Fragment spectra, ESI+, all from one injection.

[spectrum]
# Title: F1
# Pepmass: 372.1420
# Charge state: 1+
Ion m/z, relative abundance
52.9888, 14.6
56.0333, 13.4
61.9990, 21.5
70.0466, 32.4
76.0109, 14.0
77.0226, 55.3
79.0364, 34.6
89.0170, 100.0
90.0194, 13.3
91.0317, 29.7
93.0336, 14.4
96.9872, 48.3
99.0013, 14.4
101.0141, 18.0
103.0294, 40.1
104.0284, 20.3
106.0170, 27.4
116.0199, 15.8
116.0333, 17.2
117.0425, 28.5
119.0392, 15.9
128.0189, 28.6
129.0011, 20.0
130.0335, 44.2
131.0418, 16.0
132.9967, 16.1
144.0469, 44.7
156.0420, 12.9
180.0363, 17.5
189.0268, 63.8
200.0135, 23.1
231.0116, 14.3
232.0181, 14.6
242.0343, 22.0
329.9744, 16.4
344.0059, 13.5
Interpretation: Low-mass fragments fit 116.0333 C4H6NO3+, 77.0226 C2H5O3+. Retention time: 1.5 min.

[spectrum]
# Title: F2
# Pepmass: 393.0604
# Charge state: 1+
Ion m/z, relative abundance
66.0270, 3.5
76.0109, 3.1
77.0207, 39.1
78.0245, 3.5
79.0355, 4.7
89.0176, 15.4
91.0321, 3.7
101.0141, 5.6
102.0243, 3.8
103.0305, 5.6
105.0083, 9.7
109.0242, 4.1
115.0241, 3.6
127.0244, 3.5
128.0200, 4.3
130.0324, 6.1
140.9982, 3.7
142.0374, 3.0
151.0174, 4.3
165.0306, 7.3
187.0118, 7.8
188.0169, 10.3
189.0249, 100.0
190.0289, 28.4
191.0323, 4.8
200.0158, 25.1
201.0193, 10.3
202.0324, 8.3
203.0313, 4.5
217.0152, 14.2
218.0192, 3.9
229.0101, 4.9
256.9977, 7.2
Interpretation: Ranked ion formulas (unconfirmed): C20H11F2N4OS+, score 0.88. Top candidate: [M+H]+ of C20H10F2N4OS. Under C20H11F2N4OS+: assigned ions: 217.0152 C9H5N4OS+, 202.0324 C11H8NOS+, 200.0158 C11H6NOS+, 188.0169 C10H6NOS+. Retention time: 1.5 min.

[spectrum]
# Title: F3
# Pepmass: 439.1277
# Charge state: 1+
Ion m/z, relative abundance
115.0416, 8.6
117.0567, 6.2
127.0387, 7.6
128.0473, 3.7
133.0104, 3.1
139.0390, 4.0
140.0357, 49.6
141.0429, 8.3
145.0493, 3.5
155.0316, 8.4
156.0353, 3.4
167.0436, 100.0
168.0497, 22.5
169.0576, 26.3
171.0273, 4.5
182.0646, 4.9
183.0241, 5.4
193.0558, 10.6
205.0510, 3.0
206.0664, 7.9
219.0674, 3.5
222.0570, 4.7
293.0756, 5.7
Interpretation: Ranked ion formulas (unconfirmed): C21H24N2NaO5S+, score 0.38. Retention time: 1.6 min.

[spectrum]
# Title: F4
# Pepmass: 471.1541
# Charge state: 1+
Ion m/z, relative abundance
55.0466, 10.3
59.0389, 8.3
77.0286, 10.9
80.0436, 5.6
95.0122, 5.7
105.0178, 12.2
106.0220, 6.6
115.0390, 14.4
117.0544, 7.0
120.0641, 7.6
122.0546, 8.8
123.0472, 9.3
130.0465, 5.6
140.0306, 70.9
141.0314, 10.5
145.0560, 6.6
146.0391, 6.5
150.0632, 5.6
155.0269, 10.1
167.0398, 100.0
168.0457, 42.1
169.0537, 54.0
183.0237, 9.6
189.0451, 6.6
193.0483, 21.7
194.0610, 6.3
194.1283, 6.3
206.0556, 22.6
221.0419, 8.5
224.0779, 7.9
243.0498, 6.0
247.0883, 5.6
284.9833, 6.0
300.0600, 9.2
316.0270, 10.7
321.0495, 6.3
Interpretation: Low-mass fragments fit 120.0641 C4H10NO3+, 117.0544 C5H9O3+, 105.0178 C3H5O4+. Retention time: 1.6 min.

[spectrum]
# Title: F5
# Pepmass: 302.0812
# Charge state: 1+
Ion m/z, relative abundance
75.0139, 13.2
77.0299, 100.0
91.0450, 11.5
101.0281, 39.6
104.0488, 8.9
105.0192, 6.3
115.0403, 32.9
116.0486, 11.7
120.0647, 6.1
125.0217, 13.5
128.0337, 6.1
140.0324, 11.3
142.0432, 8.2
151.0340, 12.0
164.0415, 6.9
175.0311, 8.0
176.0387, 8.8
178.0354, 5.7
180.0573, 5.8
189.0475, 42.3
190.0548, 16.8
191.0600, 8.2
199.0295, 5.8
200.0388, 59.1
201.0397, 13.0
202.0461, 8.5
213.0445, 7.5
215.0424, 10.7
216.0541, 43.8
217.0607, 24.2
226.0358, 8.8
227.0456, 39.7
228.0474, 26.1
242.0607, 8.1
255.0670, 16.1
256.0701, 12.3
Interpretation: Ion formula C19H12NO3+; adduct and structure open. A better scan would help confirm this. Some main peaks are unassigned, so the spectrum may be mixed. Retention time: 1.7 min.

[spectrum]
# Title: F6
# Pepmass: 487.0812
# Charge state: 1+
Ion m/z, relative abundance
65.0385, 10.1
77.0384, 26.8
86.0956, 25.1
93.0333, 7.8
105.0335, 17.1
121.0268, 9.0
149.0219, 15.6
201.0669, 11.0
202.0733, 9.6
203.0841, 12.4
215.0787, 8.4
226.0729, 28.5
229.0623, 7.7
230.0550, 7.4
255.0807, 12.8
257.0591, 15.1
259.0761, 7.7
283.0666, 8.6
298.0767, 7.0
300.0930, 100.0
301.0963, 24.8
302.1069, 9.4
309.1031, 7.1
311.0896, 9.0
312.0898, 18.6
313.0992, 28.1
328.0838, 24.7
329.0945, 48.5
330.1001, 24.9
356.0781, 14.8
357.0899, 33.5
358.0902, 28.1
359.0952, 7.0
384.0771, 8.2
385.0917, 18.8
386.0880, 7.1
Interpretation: Low-mass fragments fit 86.0956 C5H12N+, 65.0385 C5H5+. Possible markers: 86.0956 (leucine or isoleucine immonium). Retention time: 2.2 min.

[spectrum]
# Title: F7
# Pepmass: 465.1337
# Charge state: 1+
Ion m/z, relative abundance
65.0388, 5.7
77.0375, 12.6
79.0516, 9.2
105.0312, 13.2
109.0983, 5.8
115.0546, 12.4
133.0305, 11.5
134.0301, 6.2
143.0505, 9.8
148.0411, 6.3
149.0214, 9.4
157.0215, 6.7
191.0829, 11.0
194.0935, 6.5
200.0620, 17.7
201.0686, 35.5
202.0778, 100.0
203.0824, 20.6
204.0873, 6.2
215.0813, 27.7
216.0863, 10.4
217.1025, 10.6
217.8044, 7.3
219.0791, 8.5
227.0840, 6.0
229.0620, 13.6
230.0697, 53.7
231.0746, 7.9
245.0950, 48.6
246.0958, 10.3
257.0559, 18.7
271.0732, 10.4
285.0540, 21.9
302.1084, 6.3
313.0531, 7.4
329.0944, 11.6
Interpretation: Low-mass fragments fit 115.0546 C9H7+, 65.0388 C5H5+. Retention time: 2.3 min.

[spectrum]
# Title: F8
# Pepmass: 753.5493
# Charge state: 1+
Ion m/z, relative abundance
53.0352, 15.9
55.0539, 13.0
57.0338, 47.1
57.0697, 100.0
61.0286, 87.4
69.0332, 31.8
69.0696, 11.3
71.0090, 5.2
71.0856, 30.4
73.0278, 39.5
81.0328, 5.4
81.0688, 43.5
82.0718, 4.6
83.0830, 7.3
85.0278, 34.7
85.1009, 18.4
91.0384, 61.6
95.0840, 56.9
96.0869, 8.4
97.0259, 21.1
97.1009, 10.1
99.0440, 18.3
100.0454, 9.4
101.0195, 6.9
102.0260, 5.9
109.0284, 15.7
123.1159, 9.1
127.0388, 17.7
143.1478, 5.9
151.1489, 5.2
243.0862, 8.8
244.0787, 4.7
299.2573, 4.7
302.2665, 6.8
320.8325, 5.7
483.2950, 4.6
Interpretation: Low-mass fragments fit 151.1489 C11H19+, 97.1009 C7H13+, 91.0384 C3H7O3+, 85.1009 C6H13+, 73.0278 C3H5O2+, 71.0856 C5H11+, 69.0696 C5H9+, 61.0286 C2H5O2+, 57.0697 C4H9+, 57.0338 C3H5O+, 55.0539 C4H7+. Ranked ion formulas (unconfirmed): C43H77O10+, score 0.33. Retention time: 3.5 min.

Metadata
Organism: Antarctic bacteria
MS platform: Agilent QTOF
Medium: YES
Treatment: lipopolysaccharide (LPS)
Study: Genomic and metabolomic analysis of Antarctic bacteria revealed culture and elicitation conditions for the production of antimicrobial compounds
